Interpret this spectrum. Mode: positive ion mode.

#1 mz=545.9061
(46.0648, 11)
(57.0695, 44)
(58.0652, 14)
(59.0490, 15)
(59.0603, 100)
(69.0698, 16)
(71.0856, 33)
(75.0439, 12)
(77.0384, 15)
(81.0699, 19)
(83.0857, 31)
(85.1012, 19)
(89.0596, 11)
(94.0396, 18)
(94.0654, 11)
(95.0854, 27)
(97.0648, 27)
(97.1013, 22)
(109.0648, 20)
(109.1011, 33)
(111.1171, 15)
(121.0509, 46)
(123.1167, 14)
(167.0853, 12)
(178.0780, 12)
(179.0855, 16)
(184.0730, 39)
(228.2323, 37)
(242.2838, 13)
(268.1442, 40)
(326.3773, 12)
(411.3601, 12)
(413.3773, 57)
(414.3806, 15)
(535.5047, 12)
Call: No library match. No formula scored well. Fragments with one fitting formula: 123.1167 C9H15+, 121.0509 C5H5N4+, 111.1171 C8H15+, 109.1011 C8H13+, 109.0648 C7H9O+, 97.1013 C7H13+, 97.0648 C6H9O+, 95.0854 C7H11+, 94.0654 C6H8N+, 94.0396 C4H4N3+, 89.0596 C4H9O2+, 85.1012 C6H13+, 83.0857 C6H11+, 81.0699 C6H9+, 77.0384 C6H5+, 75.0439 C3H7O2+, 71.0856 C5H11+, 69.0698 C5H9+, 59.0603 C2H7N2+, 59.0490 C3H7O+, 58.0652 C3H8N+, 57.0695 C4H9+, 46.0648 C2H8N+. It comes off at 978 s.

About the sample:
Study organism: Water
Method: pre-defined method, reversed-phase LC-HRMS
Material: river water passive sampler extract
